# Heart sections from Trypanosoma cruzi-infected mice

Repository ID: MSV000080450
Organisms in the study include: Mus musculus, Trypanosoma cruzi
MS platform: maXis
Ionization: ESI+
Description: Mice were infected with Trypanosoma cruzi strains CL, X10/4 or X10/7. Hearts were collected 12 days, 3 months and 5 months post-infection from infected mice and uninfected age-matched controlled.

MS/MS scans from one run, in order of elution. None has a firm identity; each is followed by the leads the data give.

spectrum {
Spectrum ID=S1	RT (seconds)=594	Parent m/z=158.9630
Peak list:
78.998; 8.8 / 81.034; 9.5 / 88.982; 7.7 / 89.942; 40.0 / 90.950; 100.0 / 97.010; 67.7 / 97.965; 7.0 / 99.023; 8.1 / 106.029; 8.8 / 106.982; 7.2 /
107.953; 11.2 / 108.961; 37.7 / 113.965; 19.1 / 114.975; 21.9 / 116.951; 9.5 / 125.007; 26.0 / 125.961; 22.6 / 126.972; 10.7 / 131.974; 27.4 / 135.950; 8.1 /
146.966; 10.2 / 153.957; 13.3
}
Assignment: Likely inorganic or metal-containing ion. Confidence 0.80.

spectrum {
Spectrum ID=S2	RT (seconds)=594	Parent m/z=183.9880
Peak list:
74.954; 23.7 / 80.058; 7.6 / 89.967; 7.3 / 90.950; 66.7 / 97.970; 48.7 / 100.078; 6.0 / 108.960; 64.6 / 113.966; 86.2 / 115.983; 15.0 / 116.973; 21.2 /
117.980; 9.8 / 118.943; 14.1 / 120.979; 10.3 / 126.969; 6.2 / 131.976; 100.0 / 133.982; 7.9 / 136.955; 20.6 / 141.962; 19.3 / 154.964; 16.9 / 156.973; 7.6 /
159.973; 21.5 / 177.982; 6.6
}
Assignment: Likely inorganic or metal-containing ion. Confidence 0.80.

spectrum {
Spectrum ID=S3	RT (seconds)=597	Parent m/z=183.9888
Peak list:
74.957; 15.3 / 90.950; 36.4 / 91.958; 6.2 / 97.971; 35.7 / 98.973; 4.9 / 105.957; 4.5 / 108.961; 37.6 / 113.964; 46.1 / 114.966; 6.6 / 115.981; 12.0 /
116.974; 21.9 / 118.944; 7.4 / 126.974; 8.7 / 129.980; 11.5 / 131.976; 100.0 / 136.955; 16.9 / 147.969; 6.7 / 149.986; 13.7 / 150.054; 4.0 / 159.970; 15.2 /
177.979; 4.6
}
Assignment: Likely inorganic or metal-containing ion. Confidence 0.80.

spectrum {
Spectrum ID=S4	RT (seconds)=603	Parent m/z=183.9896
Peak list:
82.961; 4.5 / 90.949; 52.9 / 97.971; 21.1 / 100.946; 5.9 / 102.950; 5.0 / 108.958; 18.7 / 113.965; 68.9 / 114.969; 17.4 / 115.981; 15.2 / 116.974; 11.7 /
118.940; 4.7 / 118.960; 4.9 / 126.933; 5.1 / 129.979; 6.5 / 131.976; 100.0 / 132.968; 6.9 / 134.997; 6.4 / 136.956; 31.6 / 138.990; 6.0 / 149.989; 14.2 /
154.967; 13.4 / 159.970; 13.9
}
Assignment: Likely inorganic or metal-containing ion. Confidence 0.80.

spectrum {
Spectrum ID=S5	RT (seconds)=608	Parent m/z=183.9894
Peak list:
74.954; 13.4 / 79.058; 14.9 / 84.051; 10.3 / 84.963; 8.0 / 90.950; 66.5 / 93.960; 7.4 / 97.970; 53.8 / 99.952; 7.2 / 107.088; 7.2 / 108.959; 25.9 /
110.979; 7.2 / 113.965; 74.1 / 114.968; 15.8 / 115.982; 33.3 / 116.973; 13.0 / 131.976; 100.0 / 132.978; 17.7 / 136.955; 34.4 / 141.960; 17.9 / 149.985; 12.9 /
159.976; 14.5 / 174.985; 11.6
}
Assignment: Likely inorganic or metal-containing ion. Confidence 0.80.

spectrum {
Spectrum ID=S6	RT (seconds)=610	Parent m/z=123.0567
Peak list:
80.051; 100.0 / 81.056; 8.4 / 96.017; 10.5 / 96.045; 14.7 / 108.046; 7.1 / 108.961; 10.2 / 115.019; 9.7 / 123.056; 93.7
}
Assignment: Neutral losses: HCN to 96.045, HNCO to 80.051. Ion formula C6H7N2O+; adduct and structure open. This scan alone may not settle the call. Much of the strong signal is not assigned to this ion.

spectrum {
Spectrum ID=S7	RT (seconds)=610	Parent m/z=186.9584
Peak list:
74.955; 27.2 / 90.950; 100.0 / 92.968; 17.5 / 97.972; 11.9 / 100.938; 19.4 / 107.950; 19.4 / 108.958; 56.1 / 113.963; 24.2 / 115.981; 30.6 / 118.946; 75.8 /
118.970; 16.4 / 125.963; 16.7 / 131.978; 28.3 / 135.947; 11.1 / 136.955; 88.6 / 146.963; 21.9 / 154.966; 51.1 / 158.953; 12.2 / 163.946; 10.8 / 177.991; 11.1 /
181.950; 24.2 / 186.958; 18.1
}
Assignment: Likely inorganic or metal-containing ion. Confidence 0.80.

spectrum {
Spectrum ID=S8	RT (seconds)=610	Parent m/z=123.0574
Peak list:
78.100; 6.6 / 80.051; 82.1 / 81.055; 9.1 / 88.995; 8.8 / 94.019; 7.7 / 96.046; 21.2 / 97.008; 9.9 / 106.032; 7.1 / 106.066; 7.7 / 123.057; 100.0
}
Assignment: Neutral losses: HCN to 96.046, HNCO to 80.051. By mass alone: 80.051 C5H6N+.

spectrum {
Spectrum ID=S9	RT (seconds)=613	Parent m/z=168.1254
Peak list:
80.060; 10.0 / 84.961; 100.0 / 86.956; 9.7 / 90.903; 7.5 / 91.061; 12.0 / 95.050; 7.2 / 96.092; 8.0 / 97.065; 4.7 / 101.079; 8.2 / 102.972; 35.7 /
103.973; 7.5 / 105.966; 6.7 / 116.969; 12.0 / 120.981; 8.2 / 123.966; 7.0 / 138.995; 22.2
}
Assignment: Likely inorganic or metal-containing ion. Confidence 0.80.

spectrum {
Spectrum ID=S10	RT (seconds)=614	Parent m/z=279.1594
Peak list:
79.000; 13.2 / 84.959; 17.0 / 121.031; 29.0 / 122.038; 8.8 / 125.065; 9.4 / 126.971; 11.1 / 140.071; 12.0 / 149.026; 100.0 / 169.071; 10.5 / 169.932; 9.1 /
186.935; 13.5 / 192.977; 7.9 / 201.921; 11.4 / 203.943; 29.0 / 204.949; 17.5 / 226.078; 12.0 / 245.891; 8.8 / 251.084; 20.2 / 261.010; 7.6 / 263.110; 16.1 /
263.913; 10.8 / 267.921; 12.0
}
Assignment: Ion formula probably C16H23O4+. Much of the strong signal is not assigned to this ion.

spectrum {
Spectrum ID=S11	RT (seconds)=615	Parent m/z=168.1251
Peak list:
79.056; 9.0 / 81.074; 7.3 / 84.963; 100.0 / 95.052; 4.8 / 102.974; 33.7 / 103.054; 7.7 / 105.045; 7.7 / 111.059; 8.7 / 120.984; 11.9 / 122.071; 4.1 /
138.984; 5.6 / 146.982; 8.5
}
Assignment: Likely inorganic or metal-containing ion. Confidence 0.80.

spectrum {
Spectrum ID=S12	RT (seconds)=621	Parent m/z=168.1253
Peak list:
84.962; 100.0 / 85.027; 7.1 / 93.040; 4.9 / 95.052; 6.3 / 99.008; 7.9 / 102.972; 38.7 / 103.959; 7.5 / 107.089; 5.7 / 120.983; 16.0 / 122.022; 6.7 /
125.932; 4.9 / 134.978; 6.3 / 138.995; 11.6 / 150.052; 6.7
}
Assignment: Likely inorganic or metal-containing ion. Confidence 0.80.

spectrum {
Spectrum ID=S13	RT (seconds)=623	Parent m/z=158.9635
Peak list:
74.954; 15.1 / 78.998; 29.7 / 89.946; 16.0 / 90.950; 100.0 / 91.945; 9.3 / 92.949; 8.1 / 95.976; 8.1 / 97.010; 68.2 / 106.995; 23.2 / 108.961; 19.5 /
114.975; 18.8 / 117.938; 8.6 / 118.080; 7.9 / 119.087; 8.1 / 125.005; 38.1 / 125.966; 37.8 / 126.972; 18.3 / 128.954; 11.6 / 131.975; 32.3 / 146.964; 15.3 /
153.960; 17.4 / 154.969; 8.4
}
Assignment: Likely inorganic or metal-containing ion. Confidence 0.80.

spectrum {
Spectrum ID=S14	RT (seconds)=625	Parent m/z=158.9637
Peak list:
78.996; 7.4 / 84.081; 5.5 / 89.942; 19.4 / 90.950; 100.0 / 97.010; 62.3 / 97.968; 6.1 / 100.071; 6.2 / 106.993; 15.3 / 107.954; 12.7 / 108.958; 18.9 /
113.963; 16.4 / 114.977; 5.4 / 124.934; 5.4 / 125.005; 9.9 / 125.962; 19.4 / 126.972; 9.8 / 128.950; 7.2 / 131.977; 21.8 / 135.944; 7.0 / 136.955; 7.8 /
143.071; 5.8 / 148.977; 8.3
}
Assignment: Likely inorganic or metal-containing ion. Confidence 0.80.

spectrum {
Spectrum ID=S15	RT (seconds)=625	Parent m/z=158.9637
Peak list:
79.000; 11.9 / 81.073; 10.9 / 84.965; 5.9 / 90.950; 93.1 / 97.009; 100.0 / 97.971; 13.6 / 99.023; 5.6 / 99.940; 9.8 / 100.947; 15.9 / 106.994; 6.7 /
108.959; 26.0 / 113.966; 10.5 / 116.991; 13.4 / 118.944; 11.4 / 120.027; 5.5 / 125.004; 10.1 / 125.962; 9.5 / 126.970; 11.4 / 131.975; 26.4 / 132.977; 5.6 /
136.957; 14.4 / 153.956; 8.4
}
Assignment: Likely inorganic or metal-containing ion. Confidence 0.80.

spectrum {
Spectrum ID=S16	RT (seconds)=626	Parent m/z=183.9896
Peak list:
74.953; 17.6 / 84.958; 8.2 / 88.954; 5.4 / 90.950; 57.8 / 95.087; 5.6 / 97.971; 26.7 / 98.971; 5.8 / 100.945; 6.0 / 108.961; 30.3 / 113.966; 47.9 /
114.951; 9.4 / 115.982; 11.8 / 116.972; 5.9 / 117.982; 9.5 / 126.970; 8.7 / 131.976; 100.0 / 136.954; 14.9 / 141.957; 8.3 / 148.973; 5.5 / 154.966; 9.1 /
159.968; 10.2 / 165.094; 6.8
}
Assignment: Likely inorganic or metal-containing ion. Confidence 0.80.

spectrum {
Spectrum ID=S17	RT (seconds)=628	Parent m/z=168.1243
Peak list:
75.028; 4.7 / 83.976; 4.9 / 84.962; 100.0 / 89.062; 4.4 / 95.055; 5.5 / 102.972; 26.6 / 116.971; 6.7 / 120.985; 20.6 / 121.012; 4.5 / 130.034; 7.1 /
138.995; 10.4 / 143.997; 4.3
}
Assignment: Ion C6H18NO4+, likely [M+NH4]+ of C6H14O4; structure open. Much of the strong signal is not assigned to this ion.
